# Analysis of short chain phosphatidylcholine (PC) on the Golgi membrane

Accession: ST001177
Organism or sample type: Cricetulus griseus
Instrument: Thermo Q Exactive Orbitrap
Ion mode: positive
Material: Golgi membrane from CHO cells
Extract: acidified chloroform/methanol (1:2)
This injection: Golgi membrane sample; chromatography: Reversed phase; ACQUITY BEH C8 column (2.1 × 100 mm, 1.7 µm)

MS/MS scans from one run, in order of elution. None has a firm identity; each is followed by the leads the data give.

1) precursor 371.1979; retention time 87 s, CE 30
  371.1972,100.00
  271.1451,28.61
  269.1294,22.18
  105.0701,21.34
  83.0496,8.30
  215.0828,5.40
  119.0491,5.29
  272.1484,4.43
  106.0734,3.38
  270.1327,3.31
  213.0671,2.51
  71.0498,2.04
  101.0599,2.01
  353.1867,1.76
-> Small ions: 105.0701 C8H9+, 101.0599 C5H9O2+, 83.0496 C5H7O+, 71.0498 C4H7O+.

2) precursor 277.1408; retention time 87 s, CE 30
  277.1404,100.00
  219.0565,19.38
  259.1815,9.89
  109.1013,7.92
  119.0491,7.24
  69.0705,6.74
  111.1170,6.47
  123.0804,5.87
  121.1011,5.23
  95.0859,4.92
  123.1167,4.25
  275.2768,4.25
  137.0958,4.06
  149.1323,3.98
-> Likely formula C14H22O4 ([M+Na]+, ion C14H22NaO4+). This ion alone may not settle the call. (p = 0.85).
Annotated peaks: 69.0705 C5H9+; 95.0859 C7H11+; 109.1013 C8H13+; 111.1170 C8H15+; 119.0491 C8H7O+; 121.1011 C9H13+; 123.0804 C8H11O+; 137.0958 C9H13O+; 149.1323 C11H17+; 277.1404 C14H22NaO4+ (precursor)

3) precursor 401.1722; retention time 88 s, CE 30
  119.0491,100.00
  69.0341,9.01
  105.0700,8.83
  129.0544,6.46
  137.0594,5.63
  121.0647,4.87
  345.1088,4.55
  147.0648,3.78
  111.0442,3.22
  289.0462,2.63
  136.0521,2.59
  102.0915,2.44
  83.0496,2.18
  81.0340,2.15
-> Small ions: 105.0700 C8H9+, 69.0341 C4H5O+. The spectrum may be mixed.

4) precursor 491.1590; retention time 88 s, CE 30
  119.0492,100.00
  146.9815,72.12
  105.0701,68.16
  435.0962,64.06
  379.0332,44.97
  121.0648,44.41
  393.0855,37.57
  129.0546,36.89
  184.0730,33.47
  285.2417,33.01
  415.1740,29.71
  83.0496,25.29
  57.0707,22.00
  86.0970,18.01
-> Neutral losses: C4H8 to 435.0962. Small ions: 129.0546 C6H9O3+, 121.0648 C8H9O+, 105.0701 C8H9+, 86.0970 C5H12N+, 83.0496 C5H7O+.

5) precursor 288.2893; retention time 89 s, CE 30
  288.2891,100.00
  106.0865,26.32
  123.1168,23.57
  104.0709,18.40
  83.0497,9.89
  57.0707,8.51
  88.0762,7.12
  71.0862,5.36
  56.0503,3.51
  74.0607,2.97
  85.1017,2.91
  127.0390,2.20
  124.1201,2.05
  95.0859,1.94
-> Tentative composition C17H38NO2+. (p = 0.86).
Ranked candidates for C17H34O2 [M+NH4]+: 0.26 FA 17:0, CCCCCCCCCCCCCCCCC(=O)O; 0.19 Methyl hexadecanoate, CCCCCCCCCCCCCCCC(=O)OC; 0.55 other
Annotated peaks: 56.0503 C3H6N+; 57.0707 C4H9+; 71.0862 C5H11+; 74.0607 C3H8NO+; 83.0497 C5H7O+; 85.1017 C6H13+; 88.0762 C4H10NO+; 95.0859 C7H11+; 104.0709 C4H10NO2+; 106.0865 C4H12NO2+; 288.2891 C17H38NO2+ (precursor)

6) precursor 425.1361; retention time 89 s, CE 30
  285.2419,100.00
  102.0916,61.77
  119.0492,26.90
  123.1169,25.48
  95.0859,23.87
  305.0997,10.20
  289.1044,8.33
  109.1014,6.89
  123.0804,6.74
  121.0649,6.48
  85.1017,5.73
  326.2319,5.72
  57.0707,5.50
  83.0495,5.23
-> Composition C22H26KO6+; not identified further. This ion alone may not settle the call. The spectrum may be mixed.

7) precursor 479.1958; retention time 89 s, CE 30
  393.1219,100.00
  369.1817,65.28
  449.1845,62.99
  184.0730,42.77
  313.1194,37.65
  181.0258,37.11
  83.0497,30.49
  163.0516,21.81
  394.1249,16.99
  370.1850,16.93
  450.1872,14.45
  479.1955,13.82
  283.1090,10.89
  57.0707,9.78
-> Small ions: 83.0497 C5H7O+.

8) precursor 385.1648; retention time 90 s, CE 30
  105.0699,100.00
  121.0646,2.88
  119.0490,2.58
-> Tentative composition C22H25O6+. This ion alone may not settle the call. (p = 0.78).
Annotated peaks: 105.0699 C8H9+

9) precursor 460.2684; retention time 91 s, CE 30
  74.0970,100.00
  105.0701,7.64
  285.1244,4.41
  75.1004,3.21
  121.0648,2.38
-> Small ions: 105.0701 C8H9+, 74.0970 C4H12N+.

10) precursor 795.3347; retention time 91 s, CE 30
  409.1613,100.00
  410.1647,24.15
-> Composition C44H52NaO12+; not identified further. This ion alone may not settle the call.

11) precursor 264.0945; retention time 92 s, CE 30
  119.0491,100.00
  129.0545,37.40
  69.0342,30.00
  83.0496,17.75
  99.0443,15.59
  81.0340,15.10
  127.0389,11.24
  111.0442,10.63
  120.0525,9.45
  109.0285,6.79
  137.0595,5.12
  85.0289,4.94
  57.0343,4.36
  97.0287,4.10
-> Composition C14H15O5+; not identified further. What was isolated is the M+1 isotope of that ion. (p = 0.92)

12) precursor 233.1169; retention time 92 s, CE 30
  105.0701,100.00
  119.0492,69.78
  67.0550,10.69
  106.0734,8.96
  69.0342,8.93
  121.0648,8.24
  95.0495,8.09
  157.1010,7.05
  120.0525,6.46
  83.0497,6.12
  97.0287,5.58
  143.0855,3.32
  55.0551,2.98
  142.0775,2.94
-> Likely formula C14H16O3 ([M+H]+, ion C14H17O3+). (p = 0.84).
Annotated peaks: 67.0550 C5H7+; 69.0342 C4H5O+; 83.0497 C5H7O+; 95.0495 C6H7O+; 97.0287 C5H5O2+; 105.0701 C8H9+; 119.0492 C8H7O+; 121.0648 C8H9O+; 157.1010 C12H13+ (C2H4O3 lost)

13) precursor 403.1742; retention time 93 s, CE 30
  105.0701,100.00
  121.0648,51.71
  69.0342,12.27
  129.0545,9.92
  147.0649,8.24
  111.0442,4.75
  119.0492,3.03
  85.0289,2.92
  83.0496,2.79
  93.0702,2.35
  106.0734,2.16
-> Small ions: 129.0545 C6H9O3+, 121.0648 C8H9O+, 105.0701 C8H9+, 69.0342 C4H5O+.

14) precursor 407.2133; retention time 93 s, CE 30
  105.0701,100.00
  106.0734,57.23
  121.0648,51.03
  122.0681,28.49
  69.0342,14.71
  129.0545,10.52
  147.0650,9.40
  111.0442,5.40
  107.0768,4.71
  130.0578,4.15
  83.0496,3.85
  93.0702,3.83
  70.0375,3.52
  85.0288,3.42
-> Small ions: 129.0545 C6H9O3+, 121.0648 C8H9O+, 111.0442 C6H7O2+, 105.0701 C8H9+, 69.0342 C4H5O+. Ranked ion formulas (unconfirmed): C16H31N4O8+ (score 0.15, explains 77%).

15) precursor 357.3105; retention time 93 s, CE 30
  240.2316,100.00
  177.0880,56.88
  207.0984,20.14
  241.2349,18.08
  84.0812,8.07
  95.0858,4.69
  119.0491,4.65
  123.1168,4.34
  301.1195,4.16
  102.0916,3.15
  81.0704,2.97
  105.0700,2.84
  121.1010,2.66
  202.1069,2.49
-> Composition C20H41N2O3+; not identified further.

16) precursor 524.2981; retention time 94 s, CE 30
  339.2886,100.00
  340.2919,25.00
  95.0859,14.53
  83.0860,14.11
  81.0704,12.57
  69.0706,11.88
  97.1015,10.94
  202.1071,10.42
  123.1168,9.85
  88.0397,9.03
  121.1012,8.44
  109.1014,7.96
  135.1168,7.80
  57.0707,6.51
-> Composition C24H47NO9P+; not identified further.

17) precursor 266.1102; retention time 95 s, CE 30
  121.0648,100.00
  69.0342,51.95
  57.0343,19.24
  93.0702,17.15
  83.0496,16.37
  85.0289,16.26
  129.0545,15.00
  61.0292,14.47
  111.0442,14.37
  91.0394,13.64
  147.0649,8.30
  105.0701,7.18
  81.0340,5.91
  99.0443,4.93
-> Composition C14H17O5+; not identified further. What was isolated is the M+1 isotope of that ion. (p = 0.96)

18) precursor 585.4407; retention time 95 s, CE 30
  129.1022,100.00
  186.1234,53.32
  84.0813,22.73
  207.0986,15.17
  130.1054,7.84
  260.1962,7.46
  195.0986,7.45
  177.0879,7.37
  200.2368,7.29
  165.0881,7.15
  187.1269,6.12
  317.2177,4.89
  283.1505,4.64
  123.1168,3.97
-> Small ions: 129.1022 C6H13N2O+, 84.0813 C5H10N+. Commonly read as 84.0813 (lysine or pipecolate immonium), though other structures fit.

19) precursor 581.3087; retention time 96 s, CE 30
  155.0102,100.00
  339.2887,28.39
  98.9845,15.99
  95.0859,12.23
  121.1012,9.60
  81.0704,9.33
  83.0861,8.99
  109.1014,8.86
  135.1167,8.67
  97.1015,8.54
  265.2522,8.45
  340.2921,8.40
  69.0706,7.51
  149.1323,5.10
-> A weak lead: LPI 18:1, C27H51O12P, [M+H-H2O]+. (p = 0.54).
Annotated peaks: 69.0706 C5H9+; 81.0704 C6H9+; 83.0861 C6H11+; 95.0859 C7H11+; 97.1015 C7H13+; 98.9845 H4O4P+; 109.1014 C8H13+; 121.1012 C9H13+; 135.1167 C10H15+; 149.1323 C11H17+; 155.0102 C3H8O5P+; 265.2522 C18H33O+

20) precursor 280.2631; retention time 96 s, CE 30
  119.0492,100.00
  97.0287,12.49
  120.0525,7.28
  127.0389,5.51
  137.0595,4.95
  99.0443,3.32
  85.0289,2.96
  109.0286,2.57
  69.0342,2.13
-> Tentative composition C18H34NO+.

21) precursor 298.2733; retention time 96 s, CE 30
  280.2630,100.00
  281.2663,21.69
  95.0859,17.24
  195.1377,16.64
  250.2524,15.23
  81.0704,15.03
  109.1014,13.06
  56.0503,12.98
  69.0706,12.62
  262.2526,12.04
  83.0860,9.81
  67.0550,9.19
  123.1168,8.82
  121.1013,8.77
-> A weak lead: SPB 18:2;O2, C18H35NO2, [M+H]+. (p = 0.55).
Annotated peaks: 56.0503 C3H6N+; 67.0550 C5H7+; 69.0706 C5H9+; 81.0704 C6H9+; 83.0860 C6H11+; 95.0859 C7H11+; 109.1014 C8H13+; 121.1013 C9H13+; 262.2526 C18H32N+ (2 H2O lost); 280.2630 C18H34NO+ (H2O lost)

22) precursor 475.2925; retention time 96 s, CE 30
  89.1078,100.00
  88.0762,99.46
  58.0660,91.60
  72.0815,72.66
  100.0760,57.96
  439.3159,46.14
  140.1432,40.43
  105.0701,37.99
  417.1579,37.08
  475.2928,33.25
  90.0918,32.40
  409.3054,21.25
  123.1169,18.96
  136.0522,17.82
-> Neutral losses: HCl to 439.3159. Small ions: 140.1432 C9H18N+, 105.0701 C8H9+, 100.0760 C5H10NO+, 90.0918 C4H12NO+, 89.1078 C4H13N2+, 88.0762 C4H10NO+, 72.0815 C4H10N+.

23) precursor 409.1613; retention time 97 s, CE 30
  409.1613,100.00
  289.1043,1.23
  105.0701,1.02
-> Tentative composition C22H26NaO6+. (p = 0.83).
Ranked candidates for C22H26O6 [M+Na]+: 0.22 Cc1ccc(C2OC3COC(c4ccc(C)cc4)OC3C(C(O)CO)O2)cc1; 0.11 Cc1cccc(C2OC3COC(c4cccc(C)c4)OC3C(C(O)CO)O2)c1; 0.67 other
Annotated peaks: 105.0701 C8H9+; 289.1043 C14H18NaO5+; 409.1613 C22H26NaO6+ (precursor)

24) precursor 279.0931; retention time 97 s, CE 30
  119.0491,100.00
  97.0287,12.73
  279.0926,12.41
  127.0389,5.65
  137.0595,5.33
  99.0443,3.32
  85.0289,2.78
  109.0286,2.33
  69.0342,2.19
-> Small ions: 127.0389 C6H7O3+.

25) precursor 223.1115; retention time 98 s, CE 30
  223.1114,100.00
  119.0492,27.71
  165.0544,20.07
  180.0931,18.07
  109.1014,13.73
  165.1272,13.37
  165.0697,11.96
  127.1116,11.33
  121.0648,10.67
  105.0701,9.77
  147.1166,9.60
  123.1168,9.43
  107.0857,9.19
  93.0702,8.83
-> Tentative composition C16H15O+.

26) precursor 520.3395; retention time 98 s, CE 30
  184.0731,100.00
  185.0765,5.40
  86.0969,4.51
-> Likely the lipid LPC 18:2 (C26H50NO7P, [M+H]+). (p = 0.84).
Annotated peaks: 86.0969 C5H12N+; 184.0731 C5H15NO4P+

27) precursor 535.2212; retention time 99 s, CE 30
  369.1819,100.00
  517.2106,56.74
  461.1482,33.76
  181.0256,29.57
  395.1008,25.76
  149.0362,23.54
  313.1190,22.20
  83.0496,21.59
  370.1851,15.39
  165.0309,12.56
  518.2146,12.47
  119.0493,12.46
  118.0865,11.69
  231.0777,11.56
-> Neutral losses: H2O to 517.2106. Small ions: 118.0865 C5H12NO2+, 83.0496 C5H7O+.

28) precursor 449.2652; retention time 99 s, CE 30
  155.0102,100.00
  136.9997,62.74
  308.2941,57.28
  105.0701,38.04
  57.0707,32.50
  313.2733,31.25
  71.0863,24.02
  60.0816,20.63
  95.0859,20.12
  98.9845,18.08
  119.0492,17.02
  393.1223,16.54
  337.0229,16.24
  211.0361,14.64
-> Small ions: 105.0701 C8H9+, 95.0859 C7H11+, 71.0863 C5H11+.

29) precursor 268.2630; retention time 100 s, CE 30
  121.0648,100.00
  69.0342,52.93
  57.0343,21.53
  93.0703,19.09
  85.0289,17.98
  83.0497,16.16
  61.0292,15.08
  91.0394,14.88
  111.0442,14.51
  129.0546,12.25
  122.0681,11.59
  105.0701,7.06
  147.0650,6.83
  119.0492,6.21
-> Tentative composition C17H34NO+. The spectrum may be mixed.
